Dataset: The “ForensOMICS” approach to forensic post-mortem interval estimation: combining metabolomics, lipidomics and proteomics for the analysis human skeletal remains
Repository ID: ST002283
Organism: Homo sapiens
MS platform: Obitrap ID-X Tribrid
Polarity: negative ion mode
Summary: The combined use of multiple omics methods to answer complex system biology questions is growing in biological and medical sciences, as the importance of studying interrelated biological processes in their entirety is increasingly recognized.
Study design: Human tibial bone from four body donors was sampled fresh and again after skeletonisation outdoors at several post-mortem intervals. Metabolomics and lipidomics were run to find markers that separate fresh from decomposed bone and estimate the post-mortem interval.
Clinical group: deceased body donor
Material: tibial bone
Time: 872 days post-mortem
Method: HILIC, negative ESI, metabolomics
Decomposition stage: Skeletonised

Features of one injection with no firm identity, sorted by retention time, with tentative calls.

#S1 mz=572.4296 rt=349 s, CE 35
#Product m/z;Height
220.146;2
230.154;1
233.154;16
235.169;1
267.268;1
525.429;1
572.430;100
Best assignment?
Tentative composition C35H58NO5-. (p = 0.52).
Fragment ions: 572.430 C35H58NO5- (precursor); 267.268 C18H35O-; 235.169 C15H23O2-; 233.154 C15H21O2-

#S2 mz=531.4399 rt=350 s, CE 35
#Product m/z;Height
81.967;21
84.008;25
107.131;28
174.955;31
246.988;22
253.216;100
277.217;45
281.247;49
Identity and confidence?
Tentative composition C34H59O4-. (p = 0.70).
Fragment ions: 281.247 C18H33O2-; 277.217 C18H29O2-; 253.216 C16H29O2-

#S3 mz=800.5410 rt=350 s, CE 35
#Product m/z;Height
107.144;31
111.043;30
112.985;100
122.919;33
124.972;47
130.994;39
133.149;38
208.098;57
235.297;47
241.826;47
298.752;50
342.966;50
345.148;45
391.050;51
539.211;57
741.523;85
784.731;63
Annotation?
Composition C43H79NO10P-; not identified further. This scan alone may not settle the call. Some main peaks are unassigned, so the spectrum may be mixed.

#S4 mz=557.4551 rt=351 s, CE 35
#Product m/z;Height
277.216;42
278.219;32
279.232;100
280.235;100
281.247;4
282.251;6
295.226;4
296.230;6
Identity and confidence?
Composition C36H61O4-; not identified further. Class: Fatty Acyls. (p = 1.00).
Fragment ions: 295.226 C18H31O3-; 281.247 C18H33O2-; 279.232 C18H31O2-; 277.216 C18H29O2-

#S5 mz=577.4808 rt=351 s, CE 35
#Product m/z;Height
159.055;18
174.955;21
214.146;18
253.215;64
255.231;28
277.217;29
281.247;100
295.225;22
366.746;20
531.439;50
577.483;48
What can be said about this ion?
Tentative composition C36H65O5-. (p = 0.74) The spectrum may be mixed.
Fragment ions: 577.483 C36H65O5- (precursor); 531.439 C34H59O4-; 295.225 C18H31O3-; 281.247 C18H33O2-; 277.217 C18H29O2-; 255.231 C16H31O2-; 253.215 C16H29O2-

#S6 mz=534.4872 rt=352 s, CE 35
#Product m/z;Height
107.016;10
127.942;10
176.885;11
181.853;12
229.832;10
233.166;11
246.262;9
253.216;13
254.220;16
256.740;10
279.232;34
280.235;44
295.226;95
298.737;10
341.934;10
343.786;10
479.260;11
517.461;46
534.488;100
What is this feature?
Tentative composition C34H64NO3-. This scan alone may not settle the call. (p = 0.88).
Fragment ions: 534.488 C34H64NO3- (precursor); 517.461 C34H61O3-; 295.226 C18H31O3-; 279.232 C18H31O2-; 253.216 C16H29O2-

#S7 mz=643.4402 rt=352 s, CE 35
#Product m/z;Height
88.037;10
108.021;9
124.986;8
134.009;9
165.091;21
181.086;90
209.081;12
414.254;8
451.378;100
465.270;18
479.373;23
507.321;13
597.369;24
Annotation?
Tentative composition C35H63O10-. (p = 0.61).
Fragment ions: 479.373 C29H51O5-; 465.270 C22H41O10-; 451.378 C28H51O4-; 209.081 C11H13O4-; 181.086 C10H13O3-; 165.091 C10H13O2-

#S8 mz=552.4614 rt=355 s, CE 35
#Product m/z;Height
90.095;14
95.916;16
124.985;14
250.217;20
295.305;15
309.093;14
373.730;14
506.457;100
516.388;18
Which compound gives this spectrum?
Tentative composition C33H62NO5-. (p = 0.81).
Fragment ions: 506.457 C32H60NO3-; 250.217 C16H28NO-

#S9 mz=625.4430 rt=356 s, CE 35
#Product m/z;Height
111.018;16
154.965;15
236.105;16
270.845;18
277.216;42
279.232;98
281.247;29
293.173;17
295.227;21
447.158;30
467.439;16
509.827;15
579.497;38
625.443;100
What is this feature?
[M-H+HCOONa]- of C36H62O4; a weak lead is FAHFA 36:4, CCC=CCC=CCC=CCCCCCCCC(=O)OC(C=CCCCCCCCC)CCCCCCC(=O)O or something close to it. Another ion of the same compound would help confirm this. (p = 0.58)

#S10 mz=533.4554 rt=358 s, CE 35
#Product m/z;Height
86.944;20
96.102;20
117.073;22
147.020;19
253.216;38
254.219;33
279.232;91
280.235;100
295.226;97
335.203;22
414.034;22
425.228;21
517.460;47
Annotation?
Composition C34H61O4-; not identified further. This scan alone may not settle the call. Some main peaks are unassigned, so the spectrum may be mixed.

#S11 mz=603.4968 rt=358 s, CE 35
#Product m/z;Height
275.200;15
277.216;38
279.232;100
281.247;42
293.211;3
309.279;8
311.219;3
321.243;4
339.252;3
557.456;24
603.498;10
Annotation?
Neutral losses: C2H6O to 557.456. Candidate ion formulas, none certain: C38H67O5- 0.68. Under C38H67O5-: main product ions: 557.456 C36H61O4-, 321.243 C20H33O3-, 309.279 C20H37O2-, 281.247 C18H33O2-, 279.232 C18H31O2-, 277.216 C18H29O2-, 275.200 C18H27O2-.

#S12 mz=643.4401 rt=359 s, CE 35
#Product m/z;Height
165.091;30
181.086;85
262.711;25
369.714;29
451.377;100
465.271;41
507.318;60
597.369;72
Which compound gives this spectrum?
Tentative composition C35H63O10-. (p = 0.61).
Fragment ions: 507.318 C25H47O10-; 465.271 C22H41O10-; 451.377 C28H51O4-; 181.086 C10H13O3-; 165.091 C10H13O2-

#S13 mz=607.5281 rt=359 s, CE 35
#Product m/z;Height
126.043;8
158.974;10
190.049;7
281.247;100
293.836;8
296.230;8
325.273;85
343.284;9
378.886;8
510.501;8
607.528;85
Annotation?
Tentative composition C38H71O5-. (p = 0.71).
Fragment ions: 607.528 C38H71O5- (precursor); 343.284 C20H39O4-; 325.273 C20H37O3-; 281.247 C18H33O2-

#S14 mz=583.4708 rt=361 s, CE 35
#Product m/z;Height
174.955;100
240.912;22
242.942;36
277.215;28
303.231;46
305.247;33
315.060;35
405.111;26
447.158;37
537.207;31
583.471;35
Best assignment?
Tentative composition C34H64NO6-. What was isolated is the M+1 isotope of that ion. The spectrum may be mixed.

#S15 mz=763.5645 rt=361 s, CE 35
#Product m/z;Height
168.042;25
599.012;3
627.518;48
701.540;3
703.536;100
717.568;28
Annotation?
Likely the lipid SM 34:1;O3 (C39H79N2O7P, [M+HCOO]-). This scan alone may not settle the call. (p = 0.72).
Fragment ions: 703.536 C38H76N2O7P-; 168.042 C4H11NO4P-

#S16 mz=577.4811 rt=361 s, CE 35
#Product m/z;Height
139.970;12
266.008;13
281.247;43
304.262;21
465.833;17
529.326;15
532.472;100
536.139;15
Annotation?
Composition C36H65O5-; not identified further. This scan alone may not settle the call. Some main peaks are unassigned, so the spectrum may be mixed.

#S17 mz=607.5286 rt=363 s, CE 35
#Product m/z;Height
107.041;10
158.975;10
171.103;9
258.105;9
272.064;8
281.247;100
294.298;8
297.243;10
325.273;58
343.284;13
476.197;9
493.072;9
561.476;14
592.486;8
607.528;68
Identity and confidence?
Tentative composition C38H71O5-. (p = 0.71).
Fragment ions: 607.528 C38H71O5- (precursor); 343.284 C20H39O4-; 325.273 C20H37O3-; 297.243 C18H33O3-; 281.247 C18H33O2-; 171.103 C9H15O3-

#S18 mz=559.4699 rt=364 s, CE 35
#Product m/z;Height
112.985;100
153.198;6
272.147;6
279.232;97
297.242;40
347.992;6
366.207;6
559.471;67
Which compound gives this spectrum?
Composition C36H63O4-; not identified further. Class: Fatty Acyls. This scan alone may not settle the call. (p = 0.98).
Fragment ions: 559.471 C36H63O4- (precursor); 297.242 C18H33O3-; 279.232 C18H31O2-

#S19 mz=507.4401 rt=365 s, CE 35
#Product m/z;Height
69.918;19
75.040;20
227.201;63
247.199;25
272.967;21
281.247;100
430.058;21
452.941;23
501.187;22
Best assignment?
Tentative composition C32H59O4-. (p = 0.65).
Fragment ions: 281.247 C18H33O2-; 227.201 C14H27O2-
Chance of each structure for C32H60O4 [M-H]-: 3-[(Z)-octadec-9-enoyl]oxytetradecanoic acid, CCCCCCCCC=CCCCCCCCC(=O)OC(CCCCCCCCCCC)CC(=O)O: 0.16; 4-[(Z)-octadec-9-enoyl]oxytetradecanoic acid, CCCCCCCCC=CCCCCCCCC(=O)OC(CCCCCCCCCC)CCC(=O)O: 0.06; 9-[(Z)-octadec-9-enoyl]oxytetradecanoic acid, CCCCCCCCC=CCCCCCCCC(=O)OC(CCCCC)CCCCCCCC(=O)O: 0.05; 8-[(Z)-octadec-9-enoyl]oxytetradecanoic acid, CCCCCCCCC=CCCCCCCCC(=O)OC(CCCCCC)CCCCCCC(=O)O: 0.04; 7-[(Z)-octadec-9-enoyl]oxytetradecanoic acid, CCCCCCCCC=CCCCCCCCC(=O)OC(CCCCCCC)CCCCCC(=O)O: 0.04; none of these: 0.65
